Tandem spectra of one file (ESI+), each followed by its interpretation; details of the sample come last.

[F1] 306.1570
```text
86.095[2]
114.040[3]
119.036[6] = C5H3N4+
121.101[2]
135.032[1]
136.062[53] = C5H6N5+
137.066[3]
152.056[4]
153.043[2]
157.112[1]
164.074[2]
228.164[2]
231.081[4]
287.116[1]
288.148[3] = C14H18N5O2+ loss of H2O
290.170[2]
304.198[2]
306.158[100] = C14H20N5O3+ (precursor)
```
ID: Ion formula probably C14H20N5O3+. Eluted at 2.9 min.

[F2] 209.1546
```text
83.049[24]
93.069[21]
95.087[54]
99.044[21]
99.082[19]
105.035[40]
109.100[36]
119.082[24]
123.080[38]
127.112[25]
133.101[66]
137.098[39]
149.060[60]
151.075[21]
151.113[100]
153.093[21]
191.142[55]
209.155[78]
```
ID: The ion is C13H21O2+. Eluted at 3.0 min.

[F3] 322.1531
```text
96.083[6]
97.066[13] = C6H9O+
130.067[5]
131.070[7] = C6H11O3+
132.081[8] = C9H10N+
133.102[5] = C10H13+
135.032[16]
146.097[5] = C10H12N+
152.057[36] = C5H6N5O+
161.080[6]
163.118[6]
169.088[6] = C12H11N+•
209.131[5] = C11H17N2O2+
210.141[5]
274.185[7]
279.149[5]
320.190[15]
322.151[100] = C14H20N5O4+ (precursor)
```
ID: Ion formula probably C14H20N5O4+. A better scan would help confirm this. Eluted at 3.0 min.

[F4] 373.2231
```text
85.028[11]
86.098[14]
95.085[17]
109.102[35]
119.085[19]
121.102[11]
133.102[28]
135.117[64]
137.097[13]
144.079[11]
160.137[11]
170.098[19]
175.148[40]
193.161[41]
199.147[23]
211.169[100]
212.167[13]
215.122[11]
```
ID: Neutral losses: C6H10O5 to 211.169. Small ions: 137.097 C9H13O+, 135.117 C10H15+, 133.102 C10H13+, 121.102 C9H13+, 109.102 C8H13+, 85.028 C4H5O2+. Eluted at 3.0 min.

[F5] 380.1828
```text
121.064[3]
149.060[7] = C9H9O2+
150.066[17] = C7H8N3O+
194.118[2]
248.140[100] = C13H18N3O2+ (*n1ccc2ncc(CC(=O)CCCCC)n2c1=O)
249.145[13]
250.145[2]
```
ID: Likely CCCCCC(=O)Cc1cnc2ccn(C3OC(CO)C(O)C3O)c(=O)n12 (C18H25N3O6, [M+H]+). Eluted at 3.0 min.
Chance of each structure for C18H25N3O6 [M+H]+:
- CCCCCC(=O)Cc1cnc2ccn(C3OC(CO)C(O)C3O)c(=O)n12, p=0.75
- other, p=0.25

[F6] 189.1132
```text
81.070[10] = C6H9+
83.045[3]
83.086[21] = C6H11+
97.102[46] = C7H13+ loss of C2H4O4
107.084[9]
125.097[87] = C8H13O+ loss of CH2O2 + H2O
126.100[9]
133.100[4]
135.081[7] = C9H11O+ loss of 3 H2O
142.125[4]
143.105[16]
146.996[6]
153.075[5]
153.094[9]
171.102[62] = C9H15O3+ loss of H2O
172.107[11]
173.117[6]
189.114[100] = C9H17O4+ (precursor)
```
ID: Tentatively Azelaic acid, O=C(O)CCCCCCCC(=O)O (C9H16O4, [M+H]+). A better scan would help confirm this. Eluted at 3.0 min.
Chance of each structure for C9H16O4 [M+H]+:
- Azelaic acid, O=C(O)CCCCCCCC(=O)O, p=0.64
- other, p=0.36

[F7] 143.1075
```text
83.086[7] = C6H11+ loss of C2H4O2
85.064[7]
95.012[3]
97.065[46] = C6H9O+ loss of C2H6O
97.104[7]
97.990[4]
98.975[6]
101.097[12] = C6H13O+ loss of C2H2O
104.012[3]
111.045[4]
115.076[69] = C6H11O2+ loss of C2H4
117.083[4]
118.068[3]
121.009[5]
124.993[4]
125.096[22] = C8H13O+ loss of H2O
130.026[4]
143.108[100] = C8H15O2+ (precursor)
```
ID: Ion C8H15O2+, likely [M+H]+ of C8H14O2; structure open. A better scan would help confirm this. Eluted at 3.0 min.
Chance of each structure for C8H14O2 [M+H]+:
- Ethyl 5-hexenoate, C=CCCCC(=O)OCC, p=0.18
- 4-ethoxyhex-3-en-2-one, CCOC(=CC(C)=O)CC, p=0.08
- 4-ethoxy-3-methylpent-3-en-2-one, CCOC(C)=C(C)C(C)=O, p=0.04
- 2,4-Octanedione, CCCCC(=O)CC(C)=O, p=0.04
- 3-ethoxyhex-3-en-2-one, CCC=C(OCC)C(C)=O, p=0.03
- other, p=0.63

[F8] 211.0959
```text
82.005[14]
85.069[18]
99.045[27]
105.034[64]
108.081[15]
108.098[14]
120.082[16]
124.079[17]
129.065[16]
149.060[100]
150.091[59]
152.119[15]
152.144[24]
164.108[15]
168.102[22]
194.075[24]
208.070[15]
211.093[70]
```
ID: Small ions: 120.082 C8H10N+, 108.081 C7H10N+, 99.045 C5H7O2+. Often a marker: 120.082 (phenylalanine immonium); isomers are possible. Eluted at 3.0 min.

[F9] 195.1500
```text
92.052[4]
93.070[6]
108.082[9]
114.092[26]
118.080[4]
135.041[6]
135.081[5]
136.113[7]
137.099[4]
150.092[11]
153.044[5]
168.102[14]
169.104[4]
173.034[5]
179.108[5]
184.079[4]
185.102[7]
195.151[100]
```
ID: Ion formula probably C11H19N2O+. Eluted at 3.0 min.

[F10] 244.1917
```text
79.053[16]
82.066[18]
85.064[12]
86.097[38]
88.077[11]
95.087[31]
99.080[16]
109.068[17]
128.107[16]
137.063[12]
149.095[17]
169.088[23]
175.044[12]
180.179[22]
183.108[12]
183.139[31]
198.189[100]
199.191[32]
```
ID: The ion is C13H26NO3+. Eluted at 3.0 min.

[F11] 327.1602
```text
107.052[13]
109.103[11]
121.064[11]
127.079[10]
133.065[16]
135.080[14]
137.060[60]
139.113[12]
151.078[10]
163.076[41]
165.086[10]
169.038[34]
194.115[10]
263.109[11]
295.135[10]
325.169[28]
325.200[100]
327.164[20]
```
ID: The ion is C20H23O4+. Eluted at 3.0 min.

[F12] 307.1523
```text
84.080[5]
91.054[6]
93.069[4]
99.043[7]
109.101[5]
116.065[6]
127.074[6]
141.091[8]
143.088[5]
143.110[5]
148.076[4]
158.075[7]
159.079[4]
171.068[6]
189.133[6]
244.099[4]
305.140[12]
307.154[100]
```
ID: Small ions: 109.101 C8H13+, 91.054 C7H7+. Often a marker: 91.054 (benzyl or tropylium); isomers are possible. Eluted at 3.1 min.

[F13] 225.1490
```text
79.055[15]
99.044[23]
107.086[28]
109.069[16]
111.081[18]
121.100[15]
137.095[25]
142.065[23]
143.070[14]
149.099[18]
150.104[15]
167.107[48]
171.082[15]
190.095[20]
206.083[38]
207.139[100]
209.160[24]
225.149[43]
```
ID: The ion is C13H21O3+. Eluted at 3.1 min.

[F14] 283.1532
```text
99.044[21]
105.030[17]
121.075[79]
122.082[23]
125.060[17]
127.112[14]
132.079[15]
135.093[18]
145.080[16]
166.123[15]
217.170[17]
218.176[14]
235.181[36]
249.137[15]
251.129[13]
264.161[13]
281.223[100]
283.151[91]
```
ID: Small ions: 122.082 C4H12NO3+. Eluted at 3.1 min.

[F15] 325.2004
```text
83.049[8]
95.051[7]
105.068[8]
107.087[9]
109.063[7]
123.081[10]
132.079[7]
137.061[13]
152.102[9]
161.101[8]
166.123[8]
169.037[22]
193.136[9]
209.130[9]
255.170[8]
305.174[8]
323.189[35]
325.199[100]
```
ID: Small ions: 123.081 C8H11O+, 107.087 C8H11+. Eluted at 3.1 min.

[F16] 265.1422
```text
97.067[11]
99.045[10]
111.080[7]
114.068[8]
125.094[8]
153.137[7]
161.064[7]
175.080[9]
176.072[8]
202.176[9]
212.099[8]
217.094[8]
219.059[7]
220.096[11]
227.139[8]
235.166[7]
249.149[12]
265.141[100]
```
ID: Ion formula probably C13H22NaO4+. Another ion of the same compound would help confirm this. Eluted at 3.1 min.

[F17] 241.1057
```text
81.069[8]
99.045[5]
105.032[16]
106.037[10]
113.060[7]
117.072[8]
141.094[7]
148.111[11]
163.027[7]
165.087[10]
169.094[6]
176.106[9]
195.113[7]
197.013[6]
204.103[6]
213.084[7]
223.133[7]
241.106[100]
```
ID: Small ions: 113.060 C6H9O2+, 99.045 C5H7O2+. Eluted at 3.1 min.

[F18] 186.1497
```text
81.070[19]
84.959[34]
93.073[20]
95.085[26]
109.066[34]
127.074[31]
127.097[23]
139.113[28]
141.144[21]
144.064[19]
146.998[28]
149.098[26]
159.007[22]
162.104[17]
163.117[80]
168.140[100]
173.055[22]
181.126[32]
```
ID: Neutral losses: H2O to 168.140, C3H9NO2 to 95.085. Small ions: 168.140 C10H18NO+, 139.113 C9H15O+, 95.085 C7H11+, 81.070 C6H9+. Eluted at 3.2 min.

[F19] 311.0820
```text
92.050[8] = C6H6N+ (*c1ccc(N)cc1)
93.053[1]
108.045[11] = C6H6NO+
141.053[2]
154.062[2] = C6H8N3O2+ (*Nc1cc(OC)nc(OC)n1)
155.069[2]
156.012[21] = C6H6NO2S+ (*S(=O)(=O)c1ccc(N)cc1)
156.077[35] = C6H10N3O2+ (*Nc1cc(OC)nc(OC)n1)
157.015[2]
157.081[2]
173.060[2]
218.024[4] = C6H8N3O4S+ (*S(=O)(=O)Nc1cc(OC)nc(OC)n1)
230.079[1]
236.036[1]
245.105[7] = C12H13N4O2+ loss of H2O2S
309.168[1]
309.227[2]
311.082[100] = C12H15N4O4S+ (precursor)
```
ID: Likely Sulfadimethoxine, COc1cc(NS(=O)(=O)c2ccc(N)cc2)nc(OC)n1 (C12H14N4O4S, [M+H]+). Eluted at 3.2 min.
Chance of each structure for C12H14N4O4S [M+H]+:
- Sulfadimethoxine, COc1cc(NS(=O)(=O)c2ccc(N)cc2)nc(OC)n1, p=0.79
- sulphamoprine, COc1cc(OC)nc(NS(=O)(=O)c2ccc(N)cc2)n1, p=0.09
- Sulfadoxine, COc1ncnc(NS(=O)(=O)c2ccc(N)cc2)c1OC, p=0.05
- other, p=0.07

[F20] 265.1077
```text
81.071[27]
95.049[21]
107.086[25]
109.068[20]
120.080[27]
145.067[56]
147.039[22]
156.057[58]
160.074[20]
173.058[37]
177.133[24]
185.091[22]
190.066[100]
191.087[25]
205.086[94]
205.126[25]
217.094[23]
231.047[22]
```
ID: Neutral losses: C2H4O2 to 205.086. Small ions: 107.086 C8H11+, 81.071 C6H9+. Eluted at 3.2 min.

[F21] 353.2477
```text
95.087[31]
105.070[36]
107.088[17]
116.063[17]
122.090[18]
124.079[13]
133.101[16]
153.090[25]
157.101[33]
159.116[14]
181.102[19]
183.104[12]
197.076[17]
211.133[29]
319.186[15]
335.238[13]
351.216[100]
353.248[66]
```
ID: The ion is C24H33O2+. A better scan would help confirm this. Eluted at 3.2 min.

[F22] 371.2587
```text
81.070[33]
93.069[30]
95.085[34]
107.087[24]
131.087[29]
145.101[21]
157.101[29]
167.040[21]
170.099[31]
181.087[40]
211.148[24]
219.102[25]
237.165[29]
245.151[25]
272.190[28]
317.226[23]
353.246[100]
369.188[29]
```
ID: Ion formula probably C24H35O3+. Eluted at 3.2 min.

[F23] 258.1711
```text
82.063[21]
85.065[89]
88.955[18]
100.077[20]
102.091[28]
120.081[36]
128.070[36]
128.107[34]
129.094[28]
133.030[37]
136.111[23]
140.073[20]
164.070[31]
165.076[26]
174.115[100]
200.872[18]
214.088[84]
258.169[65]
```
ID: Small ions: 100.077 C5H10NO+. Eluted at 3.3 min.

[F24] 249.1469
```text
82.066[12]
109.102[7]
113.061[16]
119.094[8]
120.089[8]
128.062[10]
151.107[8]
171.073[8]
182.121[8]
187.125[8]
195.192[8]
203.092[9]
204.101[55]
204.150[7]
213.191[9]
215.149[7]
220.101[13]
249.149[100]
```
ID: Small ions: 109.102 C8H13+, 82.066 C5H8N+. Eluted at 3.3 min.

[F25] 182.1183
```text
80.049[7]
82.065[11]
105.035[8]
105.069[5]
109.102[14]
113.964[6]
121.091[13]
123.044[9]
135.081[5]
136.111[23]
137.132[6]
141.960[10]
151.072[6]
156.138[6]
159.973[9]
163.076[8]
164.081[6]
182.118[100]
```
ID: Ion C10H16NO2+, likely [M+H]+ of C10H15NO2; structure open. Eluted at 3.3 min.

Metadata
Source: Homo sapiens
MS platform: maXis
Extract: 90% ethanol
Material: stool
Clinical group: rotavirus vaccine non-responder
Treatment: antibiotic use: Never
Cesarean delivery: No
Data set: CMI - UVA Fecal Metabolomics Rotavirus Dataset
Repository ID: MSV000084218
